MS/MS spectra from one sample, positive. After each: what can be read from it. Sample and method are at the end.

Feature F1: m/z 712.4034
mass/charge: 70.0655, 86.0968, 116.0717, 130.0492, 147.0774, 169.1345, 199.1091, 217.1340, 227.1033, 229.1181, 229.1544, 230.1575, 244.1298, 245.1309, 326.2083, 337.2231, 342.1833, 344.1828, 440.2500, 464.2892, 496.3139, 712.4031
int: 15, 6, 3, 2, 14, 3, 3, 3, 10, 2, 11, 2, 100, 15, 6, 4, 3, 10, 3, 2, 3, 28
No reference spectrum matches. No confident formula. By mass alone: 86.0968 C5H12N+, 70.0655 C4H8N+. tR 7.4 min.

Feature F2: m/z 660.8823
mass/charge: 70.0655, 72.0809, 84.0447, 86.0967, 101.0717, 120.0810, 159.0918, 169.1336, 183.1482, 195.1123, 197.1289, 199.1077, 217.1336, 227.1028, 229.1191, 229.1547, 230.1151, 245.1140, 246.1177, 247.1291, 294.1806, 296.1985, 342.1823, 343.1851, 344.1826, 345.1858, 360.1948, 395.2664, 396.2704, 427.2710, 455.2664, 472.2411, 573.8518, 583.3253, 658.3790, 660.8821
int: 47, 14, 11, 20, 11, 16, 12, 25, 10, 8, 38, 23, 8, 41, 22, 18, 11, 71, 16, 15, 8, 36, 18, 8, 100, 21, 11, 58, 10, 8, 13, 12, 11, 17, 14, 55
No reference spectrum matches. No confident formula. By mass alone: 159.0918 C10H11N2+, 120.0810 C8H10N+, 101.0717 C4H9N2O+, 86.0967 C5H12N+, 84.0447 C4H6NO+, 72.0809 C4H10N+, 70.0655 C4H8N+. tR 7.4 min.

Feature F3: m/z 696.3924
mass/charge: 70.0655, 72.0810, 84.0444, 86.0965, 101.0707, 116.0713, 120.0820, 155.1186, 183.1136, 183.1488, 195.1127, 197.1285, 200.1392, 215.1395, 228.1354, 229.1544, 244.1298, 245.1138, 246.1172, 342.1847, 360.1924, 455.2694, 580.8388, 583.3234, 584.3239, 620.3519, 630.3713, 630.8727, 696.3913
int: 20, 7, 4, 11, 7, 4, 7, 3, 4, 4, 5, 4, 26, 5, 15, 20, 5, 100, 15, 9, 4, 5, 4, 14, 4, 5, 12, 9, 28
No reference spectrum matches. No confident formula. By mass alone: 101.0707 C4H9N2O+, 86.0965 C5H12N+, 72.0810 C4H10N+, 70.0655 C4H8N+. tR 7.4 min.

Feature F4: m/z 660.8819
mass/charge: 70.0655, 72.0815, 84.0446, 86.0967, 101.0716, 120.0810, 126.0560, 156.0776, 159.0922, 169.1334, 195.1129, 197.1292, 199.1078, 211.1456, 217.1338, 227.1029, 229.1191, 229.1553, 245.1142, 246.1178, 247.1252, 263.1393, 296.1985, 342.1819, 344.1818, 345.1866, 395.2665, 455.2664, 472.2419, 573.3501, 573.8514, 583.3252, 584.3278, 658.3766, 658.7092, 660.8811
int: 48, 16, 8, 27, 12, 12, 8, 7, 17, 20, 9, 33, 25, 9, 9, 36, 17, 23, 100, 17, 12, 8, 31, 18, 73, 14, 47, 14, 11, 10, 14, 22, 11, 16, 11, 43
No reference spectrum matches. No confident formula. By mass alone: 159.0922 C10H11N2+, 120.0810 C8H10N+, 101.0716 C4H9N2O+, 86.0967 C5H12N+, 84.0446 C4H6NO+, 72.0815 C4H10N+, 70.0655 C4H8N+. tR 7.4 min.

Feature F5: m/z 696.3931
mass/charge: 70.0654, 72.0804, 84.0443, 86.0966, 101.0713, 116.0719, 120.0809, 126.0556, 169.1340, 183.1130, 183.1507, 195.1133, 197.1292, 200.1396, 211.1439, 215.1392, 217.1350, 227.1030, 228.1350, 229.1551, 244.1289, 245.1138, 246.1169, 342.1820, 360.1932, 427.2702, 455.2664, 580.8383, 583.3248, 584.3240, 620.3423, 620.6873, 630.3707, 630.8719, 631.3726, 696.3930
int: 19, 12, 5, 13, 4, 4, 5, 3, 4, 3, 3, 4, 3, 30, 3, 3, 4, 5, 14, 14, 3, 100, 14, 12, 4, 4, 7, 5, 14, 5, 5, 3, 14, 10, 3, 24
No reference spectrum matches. No confident formula. By mass alone: 120.0809 C8H10N+, 86.0966 C5H12N+, 72.0804 C4H10N+, 70.0654 C4H8N+. tR 7.4 min.

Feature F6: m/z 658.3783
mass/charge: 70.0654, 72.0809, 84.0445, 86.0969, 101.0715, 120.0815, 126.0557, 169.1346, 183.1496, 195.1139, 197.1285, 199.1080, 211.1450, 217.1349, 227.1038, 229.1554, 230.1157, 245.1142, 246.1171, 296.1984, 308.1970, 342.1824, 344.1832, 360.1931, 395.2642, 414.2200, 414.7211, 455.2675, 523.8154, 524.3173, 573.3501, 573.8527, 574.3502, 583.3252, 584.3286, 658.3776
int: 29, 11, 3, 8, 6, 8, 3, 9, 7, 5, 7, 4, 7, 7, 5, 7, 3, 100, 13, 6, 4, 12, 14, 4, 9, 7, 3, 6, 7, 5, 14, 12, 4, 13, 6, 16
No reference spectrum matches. No confident formula. By mass alone: 120.0815 C8H10N+, 101.0715 C4H9N2O+, 86.0969 C5H12N+, 72.0809 C4H10N+, 70.0654 C4H8N+. tR 7.4 min.

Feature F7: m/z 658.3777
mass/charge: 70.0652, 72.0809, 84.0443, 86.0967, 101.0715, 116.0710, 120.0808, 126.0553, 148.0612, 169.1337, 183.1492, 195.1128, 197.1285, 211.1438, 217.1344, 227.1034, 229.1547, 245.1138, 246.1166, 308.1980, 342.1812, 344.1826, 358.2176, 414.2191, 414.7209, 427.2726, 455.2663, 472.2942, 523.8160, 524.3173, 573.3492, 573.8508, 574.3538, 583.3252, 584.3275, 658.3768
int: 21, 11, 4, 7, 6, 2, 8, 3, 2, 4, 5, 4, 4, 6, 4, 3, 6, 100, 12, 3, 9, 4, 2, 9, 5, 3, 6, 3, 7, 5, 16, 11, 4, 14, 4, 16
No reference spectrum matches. No confident formula. By mass alone: 120.0808 C8H10N+, 101.0715 C4H9N2O+, 86.0967 C5H12N+, 72.0809 C4H10N+, 70.0652 C4H8N+. tR 7.4 min.

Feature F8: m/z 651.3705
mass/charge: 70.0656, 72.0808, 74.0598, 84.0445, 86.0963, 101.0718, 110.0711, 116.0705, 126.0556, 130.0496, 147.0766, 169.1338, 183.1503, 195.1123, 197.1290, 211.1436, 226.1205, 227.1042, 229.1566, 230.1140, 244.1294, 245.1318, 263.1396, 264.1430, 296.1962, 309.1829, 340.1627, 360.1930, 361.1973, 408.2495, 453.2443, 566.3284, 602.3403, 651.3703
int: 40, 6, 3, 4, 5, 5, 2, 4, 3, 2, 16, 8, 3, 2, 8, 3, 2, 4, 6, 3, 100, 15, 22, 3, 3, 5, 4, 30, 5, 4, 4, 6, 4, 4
Tentative composition C31H51N6O9+. A better scan would help confirm this. Confidence 0.75. tR 7.4 min.
Fragment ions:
  m/z 70.0656 C4H8N+
  m/z 72.0808 C4H10N+
  m/z 86.0963 C5H12N+
  m/z 101.0718 C4H9N2O+
  m/z 147.0766 C5H11N2O3+
  m/z 169.1338 C9H17N2O+
  m/z 197.1290 C10H17N2O2+
  m/z 227.1042 C11H11N6+
  m/z 244.1294 C10H18N3O4+
  m/z 263.1396 C14H19N2O3+
  m/z 309.1829 C17H21N6+
  m/z 340.1627 C14H22N5O5+
  m/z 360.1930 C19H26N3O4+
  m/z 408.2495 C21H34N3O5+
  m/z 453.2443 C20H33N6O6+ loss of C11H18O3
  m/z 651.3703 C31H51N6O9+ (precursor)

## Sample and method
Species: Burkholderia
Mass spectrometer: impact
Sample metadata: treatment: untreated control; medium: LB
Title: Burkholderia trimethoprim LB
